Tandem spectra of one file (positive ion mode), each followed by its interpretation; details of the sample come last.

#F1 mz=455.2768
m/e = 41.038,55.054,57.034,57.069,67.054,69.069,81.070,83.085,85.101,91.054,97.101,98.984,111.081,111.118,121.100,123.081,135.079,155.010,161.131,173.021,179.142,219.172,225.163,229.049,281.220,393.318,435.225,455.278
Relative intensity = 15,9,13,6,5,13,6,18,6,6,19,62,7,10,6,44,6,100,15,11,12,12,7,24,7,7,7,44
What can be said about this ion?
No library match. No formula scored well. Fragments with one fitting formula: 123.081 C8H11O+, 97.101 C7H13+, 85.101 C6H13+, 81.070 C6H9+, 67.054 C5H7+.

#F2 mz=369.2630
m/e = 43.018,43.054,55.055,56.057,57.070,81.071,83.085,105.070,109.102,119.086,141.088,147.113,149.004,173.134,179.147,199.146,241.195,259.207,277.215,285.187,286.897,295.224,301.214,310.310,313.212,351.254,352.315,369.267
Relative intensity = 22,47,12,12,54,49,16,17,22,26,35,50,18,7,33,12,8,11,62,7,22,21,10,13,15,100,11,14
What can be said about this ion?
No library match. Ranked ion formulas (unconfirmed): C21H37O5+ (score 0.69, explains 29%). Top candidate: [M+H]+ of C21H36O5. Assuming C21H37O5+: peaks explained: 277.215 C18H29O2+, 119.086 C9H11+, 81.071 C6H9+, 57.070 C4H9+, 43.054 C3H7+, 43.018 C2H3O+.

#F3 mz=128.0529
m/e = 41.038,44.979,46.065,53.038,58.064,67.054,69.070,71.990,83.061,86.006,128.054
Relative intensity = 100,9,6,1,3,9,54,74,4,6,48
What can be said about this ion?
Main product ions: 71.990 C2H2NS+, 41.038 C3H5+. Ion formula C6H10NS+; adduct and structure open.

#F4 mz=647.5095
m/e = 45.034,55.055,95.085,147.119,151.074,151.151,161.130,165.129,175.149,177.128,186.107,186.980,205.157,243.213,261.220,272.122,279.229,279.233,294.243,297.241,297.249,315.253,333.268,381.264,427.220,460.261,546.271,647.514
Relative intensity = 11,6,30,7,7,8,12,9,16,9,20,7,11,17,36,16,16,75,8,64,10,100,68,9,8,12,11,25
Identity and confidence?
Fragment formulas: 315.253 C18H35O4+, 279.233 C18H31O2+. Ion formula probably C36H71O9+.

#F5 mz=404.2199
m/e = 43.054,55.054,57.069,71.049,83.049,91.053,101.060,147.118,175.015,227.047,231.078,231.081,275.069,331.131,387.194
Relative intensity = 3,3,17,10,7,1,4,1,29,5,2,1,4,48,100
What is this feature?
Likely metal adduct ion.

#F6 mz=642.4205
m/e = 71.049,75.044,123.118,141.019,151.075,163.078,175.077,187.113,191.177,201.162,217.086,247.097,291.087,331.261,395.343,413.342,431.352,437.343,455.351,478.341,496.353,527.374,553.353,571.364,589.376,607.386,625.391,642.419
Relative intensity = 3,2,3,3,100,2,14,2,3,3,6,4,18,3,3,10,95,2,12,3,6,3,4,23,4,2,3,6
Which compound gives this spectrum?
Peaks explained: 571.364 C34H51O7+, 431.352 C28H47O3+, 151.075 C9H11O2+. Likely formula C34H56O10 ([M+NH4]+, ion C34H60NO10+).

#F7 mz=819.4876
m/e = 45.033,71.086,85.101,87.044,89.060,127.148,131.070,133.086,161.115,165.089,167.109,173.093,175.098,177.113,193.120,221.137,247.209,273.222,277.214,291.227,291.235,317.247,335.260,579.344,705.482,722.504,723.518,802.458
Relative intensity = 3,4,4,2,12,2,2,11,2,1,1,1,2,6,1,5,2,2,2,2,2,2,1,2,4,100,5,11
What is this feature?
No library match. No formula scored well. Fragments with one fitting formula: 133.086 C6H13O3+, 89.060 C4H9O2+.

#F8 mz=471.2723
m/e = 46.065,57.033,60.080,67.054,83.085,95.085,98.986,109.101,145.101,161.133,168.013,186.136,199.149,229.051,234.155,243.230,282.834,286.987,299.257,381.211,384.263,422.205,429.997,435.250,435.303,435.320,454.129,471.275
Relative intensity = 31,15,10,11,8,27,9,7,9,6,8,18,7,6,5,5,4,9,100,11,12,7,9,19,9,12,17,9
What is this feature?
Fragments: 435.250 C21H40O7P+, 145.101 C11H13+, 95.085 C7H11+, 83.085 C6H11+, 67.054 C5H7+, 57.033 C3H5O+. Ion formula probably C21H44O9P+.

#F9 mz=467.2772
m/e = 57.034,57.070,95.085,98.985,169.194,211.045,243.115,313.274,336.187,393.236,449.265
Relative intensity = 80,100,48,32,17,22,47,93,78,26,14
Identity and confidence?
Ion formula probably C22H44O8P+. This ion alone may not settle the call.

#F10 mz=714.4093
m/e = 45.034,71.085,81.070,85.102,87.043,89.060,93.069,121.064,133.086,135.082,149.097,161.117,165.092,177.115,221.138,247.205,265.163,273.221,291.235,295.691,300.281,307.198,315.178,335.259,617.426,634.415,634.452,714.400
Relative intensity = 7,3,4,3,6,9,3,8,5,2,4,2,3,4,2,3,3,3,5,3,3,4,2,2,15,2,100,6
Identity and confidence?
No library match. No formula scored well. Losses from the precursor: SO3 to 634.452. Fragments with one fitting formula: 133.086 C6H13O3+, 121.064 C8H9O+, 45.034 C2H5O+.

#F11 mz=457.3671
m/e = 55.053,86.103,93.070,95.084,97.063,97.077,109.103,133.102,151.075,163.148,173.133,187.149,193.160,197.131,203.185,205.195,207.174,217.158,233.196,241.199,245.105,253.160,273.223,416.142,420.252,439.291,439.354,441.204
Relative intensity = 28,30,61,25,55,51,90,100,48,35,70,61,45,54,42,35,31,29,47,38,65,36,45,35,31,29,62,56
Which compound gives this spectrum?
Peaks explained: 187.149 C14H19+, 173.133 C13H17+, 133.102 C10H13+. Ion formula probably C30H49O3+.

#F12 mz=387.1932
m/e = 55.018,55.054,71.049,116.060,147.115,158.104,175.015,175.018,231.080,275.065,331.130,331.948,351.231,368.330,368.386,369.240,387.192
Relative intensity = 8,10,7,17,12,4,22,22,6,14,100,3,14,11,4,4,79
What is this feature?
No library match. No formula scored well. Losses from the precursor: C4H8 to 331.130. Fragments with one fitting formula: 71.049 C4H7O+, 55.054 C4H7+, 55.018 C3H3O+.

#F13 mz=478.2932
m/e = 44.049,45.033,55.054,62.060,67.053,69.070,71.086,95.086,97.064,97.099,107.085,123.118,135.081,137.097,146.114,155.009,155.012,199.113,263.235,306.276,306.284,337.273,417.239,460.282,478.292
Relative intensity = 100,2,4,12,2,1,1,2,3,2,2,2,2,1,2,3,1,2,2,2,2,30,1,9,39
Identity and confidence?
Fragment formulas: 337.273 C21H37O3+, 44.049 C2H6N+. Likely formula C23H44NO7P ([M+H]+, ion C23H45NO7P+). Class: Glycerophospholipids.

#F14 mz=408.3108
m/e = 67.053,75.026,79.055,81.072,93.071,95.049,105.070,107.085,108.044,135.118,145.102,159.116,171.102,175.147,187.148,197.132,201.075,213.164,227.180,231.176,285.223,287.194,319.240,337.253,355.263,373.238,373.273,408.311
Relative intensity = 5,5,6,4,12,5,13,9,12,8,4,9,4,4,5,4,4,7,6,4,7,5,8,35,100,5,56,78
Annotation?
Main product ions: 373.273 C24H37O3+, 355.263 C24H35O2+, 337.253 C24H33O+, 107.085 C8H11+, 105.070 C8H9+, 93.071 C7H9+. Likely formula C24H38O4 ([M+NH4]+, ion C24H42NO4+). Class: Steroids and steroid derivatives.
Possible structures for C24H38O4 [M+NH4]+ (probability): 7alpha-hydroxy-3-oxo-5beta-cholan-24-oate, CC(CCC(=O)O)C1CCC2C3C(O)CC4CC(=O)CCC4(C)C3CCC12C: 0.24; 12alpha-hydroxy-3-oxo-5beta-cholan-24-oate, CC(CCC(=O)O)C1CCC2C3CCC4CC(=O)CCC4(C)C3CC(O)C12C: 0.22; CC(CCC(=O)O)C1CCC2C3CC(=O)C4CC(O)CCC4(C)C3CCC12C: 0.11; 1alpha-Hydroxy-3-oxo-5beta-cholan-24-oic Acid, CC(CCC(=O)O)C1CCC2C3CCC4CC(=O)CC(O)C4(C)C3CCC12C: 0.04; 7-Ketoisodeoxycholic acid, CC(CCC(=O)O)C1CCC2C3C(=O)CC4CCCCC4(C)C3CC(O)C12C: 0.04; something else: 0.35

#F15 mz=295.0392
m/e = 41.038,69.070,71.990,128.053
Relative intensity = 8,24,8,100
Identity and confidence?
Fragment formulas: 128.053 C6H10NS+, 69.070 C5H9+. Likely formula C13H14N2S3 ([M+H]+, ion C13H15N2S3+).
Possible structures for C13H14N2S3 [M+H]+ (probability): 1,3-benzothiazol-2-yl piperidine-1-carbodithioate, S=C(Sc1nc2ccccc2s1)N1CCCCC1: 0.38; something else: 0.62

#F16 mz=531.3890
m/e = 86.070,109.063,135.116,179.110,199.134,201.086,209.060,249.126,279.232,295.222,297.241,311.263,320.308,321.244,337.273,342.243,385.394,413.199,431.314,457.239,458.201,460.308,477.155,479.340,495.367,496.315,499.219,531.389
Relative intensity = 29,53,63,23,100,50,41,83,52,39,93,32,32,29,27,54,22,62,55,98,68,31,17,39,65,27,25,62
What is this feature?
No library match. No formula scored well. Losses from the precursor: 2 H2O to 495.367. Fragments with one fitting formula: 135.116 C10H15+.

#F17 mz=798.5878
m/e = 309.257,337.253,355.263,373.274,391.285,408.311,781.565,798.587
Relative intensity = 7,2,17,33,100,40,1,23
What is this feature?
[2M+NH4]+ of C24H38O4; best candidate, uncertain: 12-Ketolithocholic acid, CC(CCC(=O)O)C1CCC2C3CCC4CC(O)CCC4(C)C3CC(=O)C12C. Class: Steroids and steroid derivatives. This ion alone may not settle the call.

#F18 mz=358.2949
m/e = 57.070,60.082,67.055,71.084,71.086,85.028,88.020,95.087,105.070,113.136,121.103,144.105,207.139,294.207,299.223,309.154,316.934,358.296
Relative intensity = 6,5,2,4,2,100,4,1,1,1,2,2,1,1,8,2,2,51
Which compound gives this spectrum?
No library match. Ranked ion formulas (unconfirmed): C20H40NO4+ (score 0.75, explains 42%). Fragments with one fitting formula: 85.028 C4H5O2+, 57.070 C4H9+. Possible markers: 85.028 (the acylcarnitine marker).

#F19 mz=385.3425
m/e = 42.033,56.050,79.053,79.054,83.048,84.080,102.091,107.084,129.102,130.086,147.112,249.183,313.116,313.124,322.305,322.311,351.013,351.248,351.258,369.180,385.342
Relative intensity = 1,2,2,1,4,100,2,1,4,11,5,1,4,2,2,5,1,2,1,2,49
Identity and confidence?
Main product ions: 322.311 C21H40NO+, 130.086 C6H12NO2+, 84.080 C5H10N+. Likely formula C22H44N2O3 ([M+H]+, ion C22H45N2O3+). Class: Carboxylic acids and derivatives.
Possible structures for C22H44N2O3 [M+H]+ (probability): 2-amino-6-(hexadecanoylamino)hexanoic acid, CCCCCCCCCCCCCCCC(=O)NCCCCC(N)C(=O)O: 0.18; Lys-C16:0, CCCCCCCCCCCCCCCC(=O)NC(CCCCN)C(=O)O: 0.12; something else: 0.70
